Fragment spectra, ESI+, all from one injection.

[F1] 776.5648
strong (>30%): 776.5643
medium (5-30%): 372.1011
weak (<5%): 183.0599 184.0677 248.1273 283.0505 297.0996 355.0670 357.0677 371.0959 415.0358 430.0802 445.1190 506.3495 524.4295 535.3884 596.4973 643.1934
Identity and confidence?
Best ion formula, uncertain: C43H79NNaO9+. This scan alone may not settle the call. RT = 10.2 min

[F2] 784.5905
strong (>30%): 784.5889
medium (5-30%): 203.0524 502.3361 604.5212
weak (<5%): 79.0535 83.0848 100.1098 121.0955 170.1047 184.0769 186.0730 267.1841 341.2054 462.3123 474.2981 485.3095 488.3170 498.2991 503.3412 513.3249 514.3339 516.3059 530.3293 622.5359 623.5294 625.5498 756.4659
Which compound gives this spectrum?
A weak lead: HexCer 36:0;O4, C42H83NO10, [M+Na]+. RT = 10.2 min.
Fragment ions: m/z 79.0535 C6H7+; m/z 83.0848 C6H11+; m/z 186.0730 C6H13NNaO4+; m/z 203.0524 C6H12NaO6+; m/z 267.1841 C15H25NO3+•; m/z 485.3095 C24H46NaO8+; m/z 488.3170 C23H47NNaO8+; m/z 514.3339 C25H49NNaO8+; m/z 530.3293 C25H49NNaO9+; m/z 622.5359 C36H73NNaO5+; m/z 784.5889 precursor

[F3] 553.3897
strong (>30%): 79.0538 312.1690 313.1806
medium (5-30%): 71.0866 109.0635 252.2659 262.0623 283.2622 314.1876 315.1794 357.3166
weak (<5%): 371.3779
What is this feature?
[M+Na]+ of C30H58O5S; a weak lead is CCCCCCCCCCCCOC(=O)CCSCCC(=O)OCCCCCCC(O)CCCCC or something close to it. This ion alone may not settle the call. RT = 10.2 min.
Fragment ions: m/z 79.0538 C6H7+; m/z 283.2622 C18H35O2+; m/z 313.1806 C15H30NaO3S+; m/z 357.3166 C22H45OS+

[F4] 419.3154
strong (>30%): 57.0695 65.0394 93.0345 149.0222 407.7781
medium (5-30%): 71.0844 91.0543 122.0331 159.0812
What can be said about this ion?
Ion C26H43O4+, likely [M+H]+ of C26H42O4; structure open. Class: Benzene and substituted derivatives. This scan alone may not settle the call. RT = 10.2 min.
Fragment ions: m/z 57.0695 C4H9+; m/z 65.0394 C5H5+; m/z 91.0543 C7H7+; m/z 149.0222 C8H5O3+; m/z 159.0812 C11H11O+
Chance of each structure for C26H42O4 [M+H]+: 30% Diisononyl phthalate, CC(C)CCCCCCOC(=O)c1ccccc1C(=O)OCCCCCCC(C)C; 7% Octyl decyl phthalate, CCCCCCCCCCOC(=O)c1ccccc1C(=O)OCCCCCCCC; 4% Dinonyl phthalate, CCCCCCCCCOC(=O)c1ccccc1C(=O)OCCCCCCCCC; 59% other

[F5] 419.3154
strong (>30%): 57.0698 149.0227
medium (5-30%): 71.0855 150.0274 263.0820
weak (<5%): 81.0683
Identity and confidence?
Ranked ion formulas (unconfirmed): C26H43O4+ (score 0.71, explains 71%). Top candidate: [M+H]+ of C26H42O4. If C26H43O4+: assigned ions: 149.0227 C8H5O3+, 71.0855 C5H11+, 57.0698 C4H9+. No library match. RT = 10.2 min

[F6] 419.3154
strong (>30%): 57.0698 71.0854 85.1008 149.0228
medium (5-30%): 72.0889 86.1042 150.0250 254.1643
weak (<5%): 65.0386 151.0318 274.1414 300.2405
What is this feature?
Ranked ion formulas (unconfirmed): C26H43O4+ (score 0.80, explains 67%). Top candidate: [M+H]+ of C26H42O4. If C26H43O4+: main product ions: 149.0228 C8H5O3+, 85.1008 C6H13+, 71.0854 C5H11+, 65.0386 C5H5+, 57.0698 C4H9+. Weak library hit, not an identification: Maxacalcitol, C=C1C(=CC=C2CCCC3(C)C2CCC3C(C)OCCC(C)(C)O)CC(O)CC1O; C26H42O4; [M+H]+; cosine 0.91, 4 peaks. RT = 10.2 min

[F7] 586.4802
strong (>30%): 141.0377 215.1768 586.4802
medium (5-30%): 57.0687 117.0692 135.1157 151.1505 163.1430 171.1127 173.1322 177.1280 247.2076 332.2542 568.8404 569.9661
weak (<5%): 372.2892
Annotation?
Fragments with one fitting formula: 173.1322 C13H17+, 117.0692 C9H9+. No confident formula. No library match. RT = 10.2 min

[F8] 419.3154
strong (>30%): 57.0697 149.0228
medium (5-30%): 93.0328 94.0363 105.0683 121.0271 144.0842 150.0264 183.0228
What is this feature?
[M+H]+ of C26H42O4; a weak lead is Diisononyl phthalate, CC(C)CCCCCCOC(=O)c1ccccc1C(=O)OCCCCCCC(C)C or something close to it. Class: Benzene and substituted derivatives. RT = 10.2 min.
Fragment ions: m/z 57.0697 C4H9+; m/z 93.0328 C6H5O+; m/z 149.0228 C8H5O3+
Chance of each structure for C26H42O4 [M+H]+: 57% Diisononyl phthalate, CC(C)CCCCCCOC(=O)c1ccccc1C(=O)OCCCCCCC(C)C; 6% CC(C)CCCCCCCOC(=O)c1ccccc1C(=O)OCCCCCC(C)C; 5% Dinonyl phthalate, CCCCCCCCCOC(=O)c1ccccc1C(=O)OCCCCCCCCC; 5% Bis(3,5,5-trimethylhexyl) phthalate, CC(CCOC(=O)c1ccccc1C(=O)OCCC(C)CC(C)(C)C)CC(C)(C)C; 4% CC(C)CCCCCCCCOC(=O)c1ccccc1C(=O)OCCCCC(C)C; 23% other

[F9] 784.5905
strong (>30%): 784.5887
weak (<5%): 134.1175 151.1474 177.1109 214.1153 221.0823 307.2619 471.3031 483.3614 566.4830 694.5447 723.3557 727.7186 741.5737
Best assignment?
Fragments with one fitting formula: 151.1474 C11H19+, 134.1175 C6H16NO2+. No confident formula. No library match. RT = 10.2 min

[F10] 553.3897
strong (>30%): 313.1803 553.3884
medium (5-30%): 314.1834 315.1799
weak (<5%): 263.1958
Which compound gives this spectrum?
Ion C30H58NaO5S+, likely [M+Na]+ of C30H58O5S; structure open. RT = 10.2 min.
Fragment ions: m/z 313.1803 C15H30NaO3S+; m/z 553.3884 precursor
Chance of each structure for C30H58O5S [M+Na]+: 21% Didodecyl 3,3'-sulphinylbispropionate, CCCCCCCCCCCCOC(=O)CC[S+]([O-])CCC(=O)OCCCCCCCCCCCC; 79% other

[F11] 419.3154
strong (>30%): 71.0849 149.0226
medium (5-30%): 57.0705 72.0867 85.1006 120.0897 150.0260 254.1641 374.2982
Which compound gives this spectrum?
Ranked ion formulas (unconfirmed): C26H43O4+ (score 0.80, explains 64%). Top candidate: [M+H]+ of C26H42O4. If C26H43O4+: fragments: 149.0226 C8H5O3+, 85.1006 C6H13+, 71.0849 C5H11+, 57.0705 C4H9+. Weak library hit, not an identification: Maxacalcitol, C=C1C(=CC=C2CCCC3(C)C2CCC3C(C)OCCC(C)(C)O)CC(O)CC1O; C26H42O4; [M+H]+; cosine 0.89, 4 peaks. RT = 10.2 min

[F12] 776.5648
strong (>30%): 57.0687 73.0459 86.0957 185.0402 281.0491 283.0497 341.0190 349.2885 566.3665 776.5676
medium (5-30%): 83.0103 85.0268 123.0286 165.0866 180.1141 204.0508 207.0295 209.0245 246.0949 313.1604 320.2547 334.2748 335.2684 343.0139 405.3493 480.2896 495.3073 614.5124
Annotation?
Best ion formula, uncertain: C43H79NNaO9+. This scan alone may not settle the call. RT = 10.2 min.
Fragment ions: m/z 83.0103 C2H4NaO2+; m/z 85.0268 C2H6NaO2+; m/z 86.0957 C5H12N+; m/z 123.0286 C3H7O5+; m/z 180.1141 C11H16O2+•; m/z 204.0508 C7H10NO6+; m/z 207.0295 C10H7O5+; m/z 246.0949 C8H17NNaO6+; m/z 281.0491 C10H12NNaO7+•; m/z 313.1604 C14H26NaO6+; m/z 320.2547 C18H35NNaO2+; m/z 334.2748 C21H36NO2+; m/z 349.2885 C26H37+; m/z 614.5124 C37H69NNaO4+; m/z 776.5676 precursor

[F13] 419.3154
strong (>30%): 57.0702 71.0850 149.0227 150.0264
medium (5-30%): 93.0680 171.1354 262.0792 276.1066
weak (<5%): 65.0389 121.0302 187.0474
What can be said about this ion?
Ranked ion formulas (unconfirmed): C26H43O4+ (score 0.80, explains 55%). Top candidate: [M+H]+ of C26H42O4. If C26H43O4+: main product ions: 149.0227 C8H5O3+, 71.0850 C5H11+, 57.0702 C4H9+. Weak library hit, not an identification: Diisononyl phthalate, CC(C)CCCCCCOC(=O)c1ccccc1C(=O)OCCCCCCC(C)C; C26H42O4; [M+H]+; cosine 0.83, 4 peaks. RT = 10.2 min

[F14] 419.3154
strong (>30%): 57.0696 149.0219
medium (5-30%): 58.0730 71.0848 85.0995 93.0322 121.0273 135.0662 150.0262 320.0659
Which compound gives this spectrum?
The ion is C26H43O4+. This scan alone may not settle the call. RT = 10.2 min

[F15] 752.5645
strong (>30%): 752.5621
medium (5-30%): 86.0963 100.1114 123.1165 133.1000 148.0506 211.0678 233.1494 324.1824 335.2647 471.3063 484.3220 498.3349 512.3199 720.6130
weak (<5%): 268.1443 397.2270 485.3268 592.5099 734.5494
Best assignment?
Fragments with one fitting formula: 123.1165 C9H15+, 100.1114 C6H14N+, 86.0963 C5H12N+. Possible markers: 86.0963 (leucine or isoleucine immonium). No confident formula. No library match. RT = 10.2 min

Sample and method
Source: Tunicata
Acquired on: 6545 Q-TOF LC/MS
Preparation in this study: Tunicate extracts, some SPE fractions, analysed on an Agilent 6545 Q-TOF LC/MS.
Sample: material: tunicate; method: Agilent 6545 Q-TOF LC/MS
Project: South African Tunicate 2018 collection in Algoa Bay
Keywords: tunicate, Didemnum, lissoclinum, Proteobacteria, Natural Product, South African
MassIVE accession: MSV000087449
